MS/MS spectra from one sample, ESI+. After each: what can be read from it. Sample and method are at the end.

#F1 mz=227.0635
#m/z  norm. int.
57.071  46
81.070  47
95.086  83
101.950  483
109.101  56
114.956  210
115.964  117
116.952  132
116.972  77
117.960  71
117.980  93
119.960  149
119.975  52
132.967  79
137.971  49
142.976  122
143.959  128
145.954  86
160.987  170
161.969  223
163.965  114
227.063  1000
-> Formula: undetermined. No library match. Retention 51.2 min.

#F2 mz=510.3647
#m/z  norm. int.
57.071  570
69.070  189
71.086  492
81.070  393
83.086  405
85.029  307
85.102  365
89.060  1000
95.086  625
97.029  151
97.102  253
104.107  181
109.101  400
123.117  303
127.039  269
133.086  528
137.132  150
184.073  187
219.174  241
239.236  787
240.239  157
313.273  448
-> [M+NH4]+ of C25H48O9; a weak lead is CCCCCCCCCCCCCCCC(=O)OCC1OC(OCC(O)CO)C(O)C(O)C1O or something close to it. Confidence 0.50. Retention 51.2 min.
Fragment ions: 57.071: C4H9+; 69.070: C5H9+; 71.086: C5H11+; 81.070: C6H9+; 83.086: C6H11+; 85.029: C4H5O2+; 85.102: C6H13+; 89.060: C4H9O2+; 95.086: C7H11+; 97.029: C5H5O2+; 97.102: C7H13+; 109.101: C8H13+; 123.117: C9H15+; 127.039: C6H7O3+; 133.086: C6H13O3+; 137.132: C10H17+; 184.073: C9H12O4+•; 219.174: C15H23O+; 239.236: C16H31O+; 313.273: C19H37O3+ (C6H15NO6 lost)
Chance of each structure for C25H48O9 [M+NH4]+: 23% CCCCCCCCCCCCCCCC(=O)OCC1OC(OCC(O)CO)C(O)C(O)C1O; 77% something else

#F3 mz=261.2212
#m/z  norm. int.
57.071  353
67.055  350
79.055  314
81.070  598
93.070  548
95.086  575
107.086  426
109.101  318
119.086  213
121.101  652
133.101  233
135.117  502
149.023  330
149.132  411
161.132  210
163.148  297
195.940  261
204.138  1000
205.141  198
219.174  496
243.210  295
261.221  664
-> Composition C18H29O+; not identified further. Confidence 1.00. Retention 51.2 min.
Fragment ions: 57.071: C4H9+; 67.055: C5H7+ (C13H22O lost); 79.055: C6H7+ (C12H22O lost); 81.070: C6H9+ (C12H20O lost); 93.070: C7H9+ (C11H20O lost); 95.086: C7H11+ (C11H18O lost); 107.086: C8H11+ (C10H18O lost); 109.101: C8H13+ (C10H16O lost); 119.086: C9H11+ (C9H18O lost); 121.101: C9H13+ (C9H16O lost); 133.101: C10H13+ (C8H16O lost); 135.117: C10H15+ (C8H14O lost); 149.132: C11H17+ (C7H12O lost); 161.132: C12H17+ (C6H12O lost); 163.148: C12H19+ (C6H10O lost); 219.174: C15H23O+ (C3H6 lost); 243.210: C18H27+ (H2O lost); 261.221: C18H29O+ (precursor)

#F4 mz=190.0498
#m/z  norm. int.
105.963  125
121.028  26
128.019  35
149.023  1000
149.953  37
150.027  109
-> Ion formula probably C10H8NO3+. Confidence 0.53. Retention 51.2 min.
Fragment ions: 149.023: C8H5O3+ (C2H3N lost)

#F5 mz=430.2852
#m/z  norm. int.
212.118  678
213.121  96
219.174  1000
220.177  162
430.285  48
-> Ion formula probably C28H36N3O+. Confidence 0.63. Retention 51.3 min.
Fragment ions: 212.118: C13H14N3+; 219.174: C15H23O+; 430.285: C28H36N3O+ (precursor)
Chance of each structure for C28H35N3O [M+H]+: 13% CC(C)(C)c1cc(CNC(=Nc2ccccc2)Nc2ccccc2)cc(C(C)(C)C)c1O (in silico); 87% something else

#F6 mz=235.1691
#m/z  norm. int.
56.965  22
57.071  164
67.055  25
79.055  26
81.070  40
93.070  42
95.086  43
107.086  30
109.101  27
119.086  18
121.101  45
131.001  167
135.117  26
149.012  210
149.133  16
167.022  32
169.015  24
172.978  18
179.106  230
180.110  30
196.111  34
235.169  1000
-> Likely formula C15H22O2 ([M+H]+, ion C15H23O2+). Confidence 0.78. Retention 51.3 min.
Fragment ions: 57.071: C4H9+ (C11H14O2 lost); 67.055: C5H7+ (C10H16O2 lost); 79.055: C6H7+ (C9H16O2 lost); 81.070: C6H9+ (C9H14O2 lost); 93.070: C7H9+ (C8H14O2 lost); 95.086: C7H11+ (C8H12O2 lost); 107.086: C8H11+ (C7H12O2 lost); 109.101: C8H13+ (C7H10O2 lost); 119.086: C9H11+ (C6H12O2 lost); 121.101: C9H13+ (C6H10O2 lost); 135.117: C10H15+ (C5H8O2 lost); 149.133: C11H17+ (C4H6O2 lost); 179.106: C11H15O2+ (C4H8 lost); 235.169: C15H23O2+ (precursor)

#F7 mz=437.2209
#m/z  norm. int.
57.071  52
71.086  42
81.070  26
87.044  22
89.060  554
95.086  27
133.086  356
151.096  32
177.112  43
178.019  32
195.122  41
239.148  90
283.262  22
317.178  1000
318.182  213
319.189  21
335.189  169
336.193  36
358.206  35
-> Small ions: 133.086 C6H13O3+, 89.060 C4H9O2+. Possible markers: 133.086 (polyethylene glycol unit), 89.060 (polyethylene glycol unit). Formula: undetermined. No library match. Retention 51.3 min.

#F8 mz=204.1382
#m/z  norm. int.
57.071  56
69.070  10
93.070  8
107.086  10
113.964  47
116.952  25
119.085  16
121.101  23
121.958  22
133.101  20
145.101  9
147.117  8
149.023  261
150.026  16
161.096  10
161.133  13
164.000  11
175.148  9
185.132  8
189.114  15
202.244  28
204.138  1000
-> Ion formula probably C13H18NO+. Retention 51.3 min.

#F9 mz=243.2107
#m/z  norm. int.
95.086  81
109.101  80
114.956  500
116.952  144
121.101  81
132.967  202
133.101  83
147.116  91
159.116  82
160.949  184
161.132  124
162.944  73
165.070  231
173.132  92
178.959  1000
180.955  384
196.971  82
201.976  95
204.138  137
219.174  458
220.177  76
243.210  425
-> Ion formula probably C18H27+. Possibly formed in the source. Much of the strong signal is not assigned to this ion. Retention 51.3 min.

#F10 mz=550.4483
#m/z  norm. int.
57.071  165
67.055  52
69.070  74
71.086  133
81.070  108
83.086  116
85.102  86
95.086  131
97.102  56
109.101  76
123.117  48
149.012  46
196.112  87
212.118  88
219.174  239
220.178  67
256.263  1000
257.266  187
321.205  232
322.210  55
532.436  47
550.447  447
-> Ion formula probably C33H60NO5+. Confidence 0.54. Retention 51.3 min.
Fragment ions: 57.071: C4H9+; 67.055: C5H7+; 69.070: C5H9+; 71.086: C5H11+; 81.070: C6H9+; 83.086: C6H11+; 85.102: C6H13+; 95.086: C7H11+; 97.102: C7H13+; 109.101: C8H13+; 123.117: C9H15+; 196.112: C14H14N+; 219.174: C15H23O+; 256.263: C16H34NO+; 532.436: C33H58NO4+ (H2O lost); 550.447: C33H60NO5+ (precursor)

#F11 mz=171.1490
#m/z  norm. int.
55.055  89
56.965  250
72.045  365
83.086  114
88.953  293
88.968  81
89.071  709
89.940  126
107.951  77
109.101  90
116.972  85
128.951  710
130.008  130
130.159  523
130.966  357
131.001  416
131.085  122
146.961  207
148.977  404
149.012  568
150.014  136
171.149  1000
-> Ion formula probably C9H19N2O+. Much of the strong signal is not assigned to this ion. Retention 51.3 min.

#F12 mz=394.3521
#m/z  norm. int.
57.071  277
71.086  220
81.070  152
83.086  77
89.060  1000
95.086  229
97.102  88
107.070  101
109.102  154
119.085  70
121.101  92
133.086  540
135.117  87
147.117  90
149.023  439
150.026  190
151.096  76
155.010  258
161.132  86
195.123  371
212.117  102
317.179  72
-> Small ions: 149.023 C8H5O3+, 147.117 C11H15+, 135.117 C10H15+, 133.086 C6H13O3+, 121.101 C9H13+, 119.085 C9H11+, 109.102 C8H13+, 107.070 C4H11O3+, 97.102 C7H13+, 95.086 C7H11+, 89.060 C4H9O2+, 83.086 C6H11+, 81.070 C6H9+, 71.086 C5H11+. Possible markers: 149.023 (phthalate), 133.086 (polyethylene glycol unit), 89.060 (polyethylene glycol unit). Formula: undetermined. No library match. Retention 51.3 min.

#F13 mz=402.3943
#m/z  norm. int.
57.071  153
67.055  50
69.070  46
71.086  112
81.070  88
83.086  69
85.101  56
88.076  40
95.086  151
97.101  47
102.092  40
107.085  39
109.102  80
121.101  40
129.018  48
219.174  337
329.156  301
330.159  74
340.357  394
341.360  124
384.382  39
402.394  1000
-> Ion formula probably C24H52NO3+. Confidence 0.65. Retention 51.3 min.
Fragment ions: 57.071: C4H9+; 67.055: C5H7+; 69.070: C5H9+; 71.086: C5H11+; 81.070: C6H9+; 83.086: C6H11+; 85.101: C6H13+; 95.086: C7H11+; 97.101: C7H13+; 107.085: C8H11+; 109.102: C8H13+; 121.101: C9H13+; 340.357: C22H46NO+ (C2H6O2 lost); 402.394: C24H52NO3+ (precursor)

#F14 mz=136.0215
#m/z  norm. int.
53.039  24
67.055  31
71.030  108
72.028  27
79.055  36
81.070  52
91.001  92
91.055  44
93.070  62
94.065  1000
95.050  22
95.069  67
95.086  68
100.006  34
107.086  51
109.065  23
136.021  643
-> Ion formula probably C7H6NS+. The call may need more than this one scan. Much of the strong signal is not assigned to this ion. Retention 51.3 min.

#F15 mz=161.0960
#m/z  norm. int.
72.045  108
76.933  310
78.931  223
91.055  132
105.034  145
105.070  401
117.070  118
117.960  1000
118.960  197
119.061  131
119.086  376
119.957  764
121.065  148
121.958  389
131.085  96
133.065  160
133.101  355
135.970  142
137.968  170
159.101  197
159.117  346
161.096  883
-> Ion formula probably C11H13O+. The call may need more than this one scan. Retention 51.3 min.

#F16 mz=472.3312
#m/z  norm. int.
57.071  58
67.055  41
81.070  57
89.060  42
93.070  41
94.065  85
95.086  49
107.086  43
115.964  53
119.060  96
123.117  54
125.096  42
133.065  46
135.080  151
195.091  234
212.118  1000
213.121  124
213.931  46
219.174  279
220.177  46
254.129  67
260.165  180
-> Ion formula probably C31H42N3O+. Confidence 0.65. Retention 51.3 min.
Fragment ions: 57.071: C4H9+; 67.055: C5H7+; 81.070: C6H9+; 93.070: C7H9+; 94.065: C6H8N+; 95.086: C7H11+; 107.086: C8H11+; 119.060: C7H7N2+; 123.117: C9H15+; 125.096: C8H13O+; 133.065: C9H9O+; 135.080: C9H11O+; 195.091: C13H11N2+; 212.118: C13H14N3+; 219.174: C15H23O+; 254.129: C15H16N3O+

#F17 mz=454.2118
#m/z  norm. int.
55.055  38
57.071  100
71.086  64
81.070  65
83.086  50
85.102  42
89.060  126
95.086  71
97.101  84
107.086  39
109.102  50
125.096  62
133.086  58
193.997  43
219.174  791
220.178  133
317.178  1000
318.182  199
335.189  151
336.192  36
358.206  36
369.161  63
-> Small ions: 133.086 C6H13O3+, 125.096 C8H13O+, 109.102 C8H13+, 97.101 C7H13+, 95.086 C7H11+, 89.060 C4H9O2+, 81.070 C6H9+. Ranked ion formulas (unconfirmed): C28H28N3O3+, score 0.20. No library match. Retention 51.3 min.

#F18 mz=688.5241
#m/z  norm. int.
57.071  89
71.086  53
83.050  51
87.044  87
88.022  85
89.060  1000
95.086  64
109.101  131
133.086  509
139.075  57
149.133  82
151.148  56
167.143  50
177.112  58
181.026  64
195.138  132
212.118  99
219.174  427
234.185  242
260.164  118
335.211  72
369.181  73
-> Small ions: 167.143 C11H19O+, 149.133 C11H17+, 133.086 C6H13O3+, 109.101 C8H13+, 95.086 C7H11+, 89.060 C4H9O2+, 87.044 C4H7O2+, 83.050 C5H7O+, 71.086 C5H11+. Possible markers: 133.086 (polyethylene glycol unit), 89.060 (polyethylene glycol unit). Formula: undetermined. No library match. Retention 51.3 min.

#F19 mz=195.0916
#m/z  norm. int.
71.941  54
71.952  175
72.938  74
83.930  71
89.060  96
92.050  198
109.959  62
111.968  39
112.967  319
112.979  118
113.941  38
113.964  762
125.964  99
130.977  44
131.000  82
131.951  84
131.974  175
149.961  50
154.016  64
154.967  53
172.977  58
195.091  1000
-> Reads as inorganic or metal-containing ion. Confidence 0.80. Retention 51.3 min.

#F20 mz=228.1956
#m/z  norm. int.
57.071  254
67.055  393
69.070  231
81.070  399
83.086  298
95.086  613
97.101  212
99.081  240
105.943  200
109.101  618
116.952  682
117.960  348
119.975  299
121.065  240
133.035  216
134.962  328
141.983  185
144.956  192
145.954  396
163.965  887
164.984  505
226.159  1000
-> Ion formula probably C13H26NO2+. Retention 51.3 min.

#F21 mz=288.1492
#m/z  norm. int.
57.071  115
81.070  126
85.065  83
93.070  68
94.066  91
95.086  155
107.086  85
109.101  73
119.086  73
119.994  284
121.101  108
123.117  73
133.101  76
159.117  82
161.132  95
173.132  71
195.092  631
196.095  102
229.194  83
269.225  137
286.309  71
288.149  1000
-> Likely formula C19H17N3 ([M+H]+, ion C19H18N3+). This scan alone may not settle the call. Confidence 0.90. Retention 51.4 min.
Fragment ions: 57.071: C4H9+; 81.070: C6H9+; 93.070: C7H9+ (C12H9N3 lost); 94.066: C6H8N+ (C13H10N2 lost); 95.086: C7H11+ (C12H7N3 lost); 107.086: C8H11+ (C11H7N3 lost); 119.086: C9H11+ (C10H7N3 lost); 121.101: C9H13+ (C10H5N3 lost); 133.101: C10H13+ (C9H5N3 lost); 195.092: C13H11N2+ (C6H7N lost); 288.149: C19H18N3+ (precursor)
Chance of each structure for C19H17N3 [M+H]+: 23% Triphenylguanidine, c1ccc(N=C(Nc2ccccc2)Nc2ccccc2)cc1; 6% C.I. Basic Red 9, N=C1C=CC(=C(c2ccc(N)cc2)c2ccc(N)cc2)C=C1; 71% something else

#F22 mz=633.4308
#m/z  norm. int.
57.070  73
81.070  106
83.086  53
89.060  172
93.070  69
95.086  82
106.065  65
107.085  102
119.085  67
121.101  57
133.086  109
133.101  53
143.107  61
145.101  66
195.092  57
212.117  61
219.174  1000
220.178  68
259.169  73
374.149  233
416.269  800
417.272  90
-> Small ions: 145.101 C11H13+, 143.107 C8H15O2+, 133.101 C10H13+, 133.086 C6H13O3+, 121.101 C9H13+, 119.085 C9H11+, 107.085 C8H11+, 106.065 C7H8N+, 95.086 C7H11+, 93.070 C7H9+, 89.060 C4H9O2+, 83.086 C6H11+, 81.070 C6H9+. Possible markers: 89.060 (polyethylene glycol unit). Formula: undetermined. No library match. Retention 51.4 min.

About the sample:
Species: Nelumbo nucifera
Acquired on: Q Exactive
Study design: Lotus leaf (Nelumbinis Folium) was analysed by LC-MS/MS for a GNPS molecular networking workshop.
Material: leaf
Method: Q Exactive
Project: Workshop molecular network
Keywords: Lotus leaf (Nelumbinis Folium), GNPS
